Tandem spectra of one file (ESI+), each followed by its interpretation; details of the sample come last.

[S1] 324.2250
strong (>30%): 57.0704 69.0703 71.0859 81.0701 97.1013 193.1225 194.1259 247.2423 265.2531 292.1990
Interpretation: Neutral losses: CH4O to 292.1990. By mass alone: 97.1013 C7H13+, 81.0701 C6H9+, 71.0859 C5H11+, 69.0703 C5H9+, 57.0704 C4H9+. No confident formula. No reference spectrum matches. RT 582 s.

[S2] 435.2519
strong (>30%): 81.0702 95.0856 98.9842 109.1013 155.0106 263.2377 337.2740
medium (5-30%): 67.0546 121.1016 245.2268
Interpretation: Tentatively the lipid LPA 18:2 (C21H39O7P, [M+H]+). (p = 0.51). RT 630 s.
Assigned peaks: 337.2740 C21H37O3+ | 263.2377 C18H31O+ | 245.2268 C18H29+ | 155.0106 C3H8O5P+ | 121.1016 C9H13+ | 109.1013 C8H13+ | 98.9842 H4O4P+ | 95.0856 C7H11+ | 81.0702 C6H9+ | 67.0546 C5H7+

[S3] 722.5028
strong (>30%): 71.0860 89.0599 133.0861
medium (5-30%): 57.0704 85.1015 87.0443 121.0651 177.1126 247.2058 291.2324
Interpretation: Tentatively CCCCCCCCCc1ccc(OCCOCCOCCOCCOCCOCCOCCOCCOCCOCCOCCO)cc1 or a related isomer (C37H68O12, [M+NH4]+). Likely class: Phenol ethers. (p = 0.53). RT 563 s.
Assigned peaks: 291.2324 C19H31O2+ | 247.2058 C17H27O+ | 177.1126 C8H17O4+ | 133.0861 C6H13O3+ | 121.0651 C8H9O+ | 89.0599 C4H9O2+ | 87.0443 C4H7O2+ | 85.1015 C6H13+ | 71.0860 C5H11+ | 57.0704 C4H9+
Possible structures for C37H68O12 [M+NH4]+ (probability): 0.37 CCCCCCCCCc1ccc(OCCOCCOCCOCCOCCOCCOCCOCCOCCOCCOCCO)cc1 | 0.11 CCCCCCC(C)(C)c1ccc(OCCOCCOCCOCCOCCOCCOCCOCCOCCOCCOCCO)cc1 | 0.06 CCC(C)CCC(CC)c1ccc(OCCOCCOCCOCCOCCOCCOCCOCCOCCOCCOCCO)cc1 | 0.46 none of these

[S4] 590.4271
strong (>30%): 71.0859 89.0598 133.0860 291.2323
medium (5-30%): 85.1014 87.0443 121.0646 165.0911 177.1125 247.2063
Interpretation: Tentatively CCCCCCCCCc1ccc(OCCOCCOCCOCCOCCOCCOCCOCCO)cc1 or a related isomer (C31H56O9, [M+NH4]+). Likely class: Phenol ethers. (p = 0.52). RT 565 s.
Assigned peaks: 291.2323 C19H31O2+ | 247.2063 C17H27O+ | 165.0911 C10H13O2+ | 121.0646 C8H9O+ | 87.0443 C4H7O2+ | 85.1014 C6H13+ | 71.0859 C5H11+
Possible structures for C31H56O9 [M+NH4]+ (probability): 0.30 CCCCCCCCCc1ccc(OCCOCCOCCOCCOCCOCCOCCOCCO)cc1 | 0.20 CCCCCCC(C)(C)c1ccc(OCCOCCOCCOCCOCCOCCOCCOCCO)cc1 | 0.50 none of these

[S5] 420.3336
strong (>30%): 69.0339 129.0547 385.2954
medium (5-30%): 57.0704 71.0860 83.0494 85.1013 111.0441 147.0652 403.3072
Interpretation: Tentatively Span 40, CCCCCCCCCCCCCCCC(=O)OCC(O)C1OCC(O)C1O or a related isomer (C22H42O6, [M+NH4]+). Likely class: Fatty Acyls. (p = 0.65). RT 584 s.
Assigned peaks: 403.3072 C22H43O6+ | 385.2954 C22H41O5+ | 147.0652 C6H11O4+ | 129.0547 C6H9O3+ | 111.0441 C6H7O2+ | 85.1013 C6H13+ | 83.0494 C5H7O+ | 71.0860 C5H11+ | 69.0339 C4H5O+ | 57.0704 C4H9+
Possible structures for C22H42O6 [M+NH4]+ (probability): 0.65 Span 40, CCCCCCCCCCCCCCCC(=O)OCC(O)C1OCC(O)C1O | 0.06 CCCCCCCCCCCCCCCC(=O)OC(CO)C1OCC(O)C1O | 0.05 CCCCCCCCCCCCCCCC(=O)OC1COC(CO)C(O)C1O | 0.04 CCCCCCCCCCCCCCCC(=O)OC1C(O)COC(CO)C1O | 0.03 (3,4,5-trihydroxyoxan-2-yl)methyl hexadecanoate, CCCCCCCCCCCCCCCC(=O)OCC1OCC(O)C(O)C1O | 0.17 none of these

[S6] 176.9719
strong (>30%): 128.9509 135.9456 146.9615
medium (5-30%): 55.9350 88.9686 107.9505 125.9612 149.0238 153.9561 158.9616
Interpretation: Likely inorganic or metal-containing ion. (p = 0.80). RT 865 s.

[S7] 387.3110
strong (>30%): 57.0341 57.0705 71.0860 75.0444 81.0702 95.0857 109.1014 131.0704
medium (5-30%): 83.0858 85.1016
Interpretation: C22H43O5+; most likely C22H42O5 as [M+H]+. No structure assigned. Likely class: Glycerolipids. (p = 0.84). RT 584 s.
Assigned peaks: 131.0704 C6H11O3+ | 109.1014 C8H13+ | 95.0857 C7H11+ | 85.1016 C6H13+ | 83.0858 C6H11+ | 81.0702 C6H9+ | 75.0444 C3H7O2+ | 71.0860 C5H11+ | 57.0705 C4H9+ | 57.0341 C3H5O+

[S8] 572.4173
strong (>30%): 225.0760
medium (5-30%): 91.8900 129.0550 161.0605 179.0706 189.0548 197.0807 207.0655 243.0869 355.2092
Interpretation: By mass alone: 129.0550 C6H9O3+. No confident formula. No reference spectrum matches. RT 617 s.

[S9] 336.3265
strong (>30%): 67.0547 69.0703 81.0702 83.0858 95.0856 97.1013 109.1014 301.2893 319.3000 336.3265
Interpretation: Tentatively the lipid FA 22:2 amide (C22H41NO, [M+H]+). (p = 0.61). RT 630 s.
Assigned peaks: 336.3265 C22H42NO+ (precursor) | 319.3000 C22H39O+ | 301.2893 C22H37+ | 109.1014 C8H13+ | 97.1013 C7H13+ | 95.0856 C7H11+ | 83.0858 C6H11+ | 81.0702 C6H9+ | 69.0703 C5H9+ | 67.0547 C5H7+

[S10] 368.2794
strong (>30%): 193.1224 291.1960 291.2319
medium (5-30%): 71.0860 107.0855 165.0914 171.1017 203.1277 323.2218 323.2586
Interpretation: Best ion formula, uncertain: C21H38NO4+. (p = 0.64). RT 586 s.
Assigned peaks: 323.2586 C20H35O3+ | 323.2218 C19H31O4+ | 291.2319 C19H31O2+ | 291.1960 C18H27O3+ | 203.1277 C10H19O4+ | 193.1224 C12H17O2+ | 171.1017 C9H15O3+ | 165.0914 C10H13O2+ | 107.0855 C8H11+ | 71.0860 C5H11+

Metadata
Organism: Mus musculus
Mass spectrometer: Q Exactive
Preparation in this study: Microflow LC on a Q Exactive.
Study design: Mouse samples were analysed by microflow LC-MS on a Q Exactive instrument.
Method: microflow LC, Q Exactive
Data set: 07192021 samples QE data
